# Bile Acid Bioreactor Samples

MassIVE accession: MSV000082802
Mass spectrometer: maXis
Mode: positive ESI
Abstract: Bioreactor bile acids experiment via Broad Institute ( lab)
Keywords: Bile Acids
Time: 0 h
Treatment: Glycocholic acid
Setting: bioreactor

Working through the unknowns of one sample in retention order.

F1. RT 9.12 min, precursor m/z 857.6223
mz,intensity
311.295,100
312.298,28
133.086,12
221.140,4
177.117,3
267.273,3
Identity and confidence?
Tentative composition C44H89O15+. (p = 0.73).
Peak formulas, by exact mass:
133.086: C6H13O3+
221.140: C10H21O5+
311.295: C20H39O2+

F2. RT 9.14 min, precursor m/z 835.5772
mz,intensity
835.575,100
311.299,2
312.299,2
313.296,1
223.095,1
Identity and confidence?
The ion is C42H84NaO14+. This ion alone may not settle the call.

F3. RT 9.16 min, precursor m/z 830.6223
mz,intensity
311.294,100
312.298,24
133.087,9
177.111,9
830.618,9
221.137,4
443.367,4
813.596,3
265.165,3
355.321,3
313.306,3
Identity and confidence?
[M+NH4]+ of C42H84O14; probably CCCCCCCCCCCCCCCCCC(=O)OCCOCCOCCOCCOCCOCCOCCOCCOCCOCCOCCOCCO or a near isomer. Class: Fatty Acyls. (p = 0.71).
Possible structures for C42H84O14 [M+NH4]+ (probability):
0.71 CCCCCCCCCCCCCCCCCC(=O)OCCOCCOCCOCCOCCOCCOCCOCCOCCOCCOCCOCCO
0.29 not listed
Peak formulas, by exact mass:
133.087: C6H13O3+
177.111: C8H17O4+
311.294: C20H39O2+
830.618: precursor

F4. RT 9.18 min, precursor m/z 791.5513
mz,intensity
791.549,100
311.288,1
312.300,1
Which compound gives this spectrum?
The ion is C40H80NaO13+. This ion alone may not settle the call.

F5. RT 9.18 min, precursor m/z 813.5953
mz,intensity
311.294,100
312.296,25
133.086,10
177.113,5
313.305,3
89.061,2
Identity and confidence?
Tentatively CCCCCCCCCCCCCCCCCC(=O)OCCOCCOCCOCCOCCOCCOCCOCCOCCOCCOCCOCCO or a related isomer (C42H84O14, [M+H]+). Class: Fatty Acyls. (p = 0.68).
Possible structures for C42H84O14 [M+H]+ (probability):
0.68 CCCCCCCCCCCCCCCCCC(=O)OCCOCCOCCOCCOCCOCCOCCOCCOCCOCCOCCOCCO
0.32 not listed
Peak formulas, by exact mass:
133.086: C6H13O3+
177.113: C8H17O4+
311.294: C20H39O2+

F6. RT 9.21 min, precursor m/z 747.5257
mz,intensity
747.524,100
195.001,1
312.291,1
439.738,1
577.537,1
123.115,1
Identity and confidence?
The ion is C38H76NaO12+. This ion alone may not settle the call.

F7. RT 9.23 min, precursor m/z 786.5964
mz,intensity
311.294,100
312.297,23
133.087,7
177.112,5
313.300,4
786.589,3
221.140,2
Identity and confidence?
Tentatively CCCCCCCCCCCCCCCCCC(=O)OCCOCCOCCOCCOCCOCCOCCOCCOCCOCCOCCO or a related isomer (C40H80O13, [M+NH4]+). Class: Fatty Acyls. (p = 0.66).
Possible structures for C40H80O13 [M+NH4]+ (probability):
0.66 CCCCCCCCCCCCCCCCCC(=O)OCCOCCOCCOCCOCCOCCOCCOCCOCCOCCOCCO
0.34 not listed
Peak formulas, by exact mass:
133.087: C6H13O3+
177.112: C8H17O4+
311.294: C20H39O2+
786.589: precursor

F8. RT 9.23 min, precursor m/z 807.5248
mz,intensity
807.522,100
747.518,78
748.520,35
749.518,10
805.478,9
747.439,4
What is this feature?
The ion is C40H80KO13+. This ion alone may not settle the call.

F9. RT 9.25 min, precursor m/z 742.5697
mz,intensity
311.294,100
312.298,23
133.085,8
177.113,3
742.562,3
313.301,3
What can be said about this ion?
Tentatively CCCCCCCCCCCCCCCCCC(=O)OCCOCCOCCOCCOCCOCCOCCOCCOCCOCCO or a related isomer (C38H76O12, [M+NH4]+). Class: Fatty Acyls. (p = 0.69).
Possible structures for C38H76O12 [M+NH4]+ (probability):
0.69 CCCCCCCCCCCCCCCCCC(=O)OCCOCCOCCOCCOCCOCCOCCOCCOCCOCCO
0.31 not listed
Peak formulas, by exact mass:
133.085: C6H13O3+
311.294: C20H39O2+
742.562: precursor

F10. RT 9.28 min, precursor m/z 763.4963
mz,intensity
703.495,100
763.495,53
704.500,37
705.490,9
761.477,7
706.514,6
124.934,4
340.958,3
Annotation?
Tentative composition C38H76KO12+. This ion alone may not settle the call.

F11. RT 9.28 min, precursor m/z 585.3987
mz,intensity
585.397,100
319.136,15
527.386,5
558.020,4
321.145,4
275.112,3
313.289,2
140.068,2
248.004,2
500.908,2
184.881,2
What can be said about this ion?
Tentatively CCCCCCCCCCCCCCCCCC(=O)OCCOCCOCCOCCOCCOCC(=O)O or a related isomer (C30H58O9, [M+Na]+). Class: Carboxylic acids and derivatives. This scan alone may not settle the call. (p = 0.66).
Possible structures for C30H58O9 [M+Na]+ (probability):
0.66 CCCCCCCCCCCCCCCCCC(=O)OCCOCCOCCOCCOCCOCC(=O)O
0.34 not listed
Peak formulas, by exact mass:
527.386: C28H56NaO7+ (C2H2O2 lost)
585.397: precursor

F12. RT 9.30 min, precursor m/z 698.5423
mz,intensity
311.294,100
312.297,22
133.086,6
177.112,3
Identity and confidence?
[M+NH4]+ of C36H72O11; probably CCCCCCCCCCCCCCCCCC(=O)OCCOCCOCCOCCOCCOCCOCCOCCOCCO or a near isomer. Class: Fatty Acyls. (p = 0.70).
Possible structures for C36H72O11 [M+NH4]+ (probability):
0.70 CCCCCCCCCCCCCCCCCC(=O)OCCOCCOCCOCCOCCOCCOCCOCCOCCO
0.30 not listed
Peak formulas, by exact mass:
133.086: C6H13O3+
311.294: C20H39O2+

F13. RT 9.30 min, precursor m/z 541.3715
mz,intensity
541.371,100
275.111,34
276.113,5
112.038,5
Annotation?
[M+Na]+ of C28H54O8; probably CCCCCCCCCCCCCCCCCC(=O)OCCOCCOCCOCCOCC(=O)O or a near isomer. Class: Carboxylic acids and derivatives. This scan alone may not settle the call. (p = 0.74).
Possible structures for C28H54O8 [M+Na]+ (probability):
0.74 CCCCCCCCCCCCCCCCCC(=O)OCCOCCOCCOCCOCC(=O)O
0.26 not listed

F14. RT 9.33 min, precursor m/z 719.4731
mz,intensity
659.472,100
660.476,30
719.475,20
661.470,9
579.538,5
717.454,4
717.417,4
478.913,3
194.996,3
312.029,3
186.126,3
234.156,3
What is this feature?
Tentative composition C36H72KO11+. This ion alone may not settle the call.

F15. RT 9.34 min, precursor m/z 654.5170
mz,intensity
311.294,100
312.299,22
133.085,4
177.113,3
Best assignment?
[M+NH4]+ of C34H68O10; probably CCCCCCCCCCCCCCCCCC(=O)OCCOCCOCCOCCOCCOCCOCCOCCO or a near isomer. Class: Fatty Acyls. (p = 0.74).
Possible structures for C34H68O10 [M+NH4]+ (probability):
0.74 CCCCCCCCCCCCCCCCCC(=O)OCCOCCOCCOCCOCCOCCOCCOCCO
0.26 not listed
Peak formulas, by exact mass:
311.294: C20H39O2+

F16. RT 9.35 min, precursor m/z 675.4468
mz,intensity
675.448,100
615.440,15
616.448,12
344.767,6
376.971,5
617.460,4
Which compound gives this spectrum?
The ion is C34H68KO10+. This ion alone may not settle the call.

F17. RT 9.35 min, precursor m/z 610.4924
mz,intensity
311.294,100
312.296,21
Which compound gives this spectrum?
Tentatively CCCCCCCCCCCCCCCCCC(=O)OCCOCCOCCOCCOCCOCCOCCO or a related isomer (C32H64O9, [M+NH4]+). Class: Fatty Acyls. (p = 0.58).
Possible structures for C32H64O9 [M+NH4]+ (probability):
0.58 CCCCCCCCCCCCCCCCCC(=O)OCCOCCOCCOCCOCCOCCOCCO
0.42 not listed
Peak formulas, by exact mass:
311.294: C20H39O2+

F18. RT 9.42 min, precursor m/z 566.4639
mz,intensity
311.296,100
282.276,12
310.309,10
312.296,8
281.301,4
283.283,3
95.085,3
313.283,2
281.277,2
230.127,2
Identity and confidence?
Tentatively CCCCCCCCCCCCCCCCCC(=O)OCCOCCOCCOCCOCCOCCO or a related isomer (C30H60O8, [M+NH4]+). Class: Fatty Acyls. (p = 0.69).
Possible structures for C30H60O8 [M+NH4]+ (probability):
0.69 CCCCCCCCCCCCCCCCCC(=O)OCCOCCOCCOCCOCCOCCO
0.31 not listed
Peak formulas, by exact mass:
282.276: C18H36NO+
310.309: C20H40NO+
311.296: C20H39O2+

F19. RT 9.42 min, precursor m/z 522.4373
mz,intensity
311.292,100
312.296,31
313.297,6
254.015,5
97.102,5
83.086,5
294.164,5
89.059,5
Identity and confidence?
The ion is C28H60NO7+. Some main peaks are unassigned, so the spectrum may be mixed.
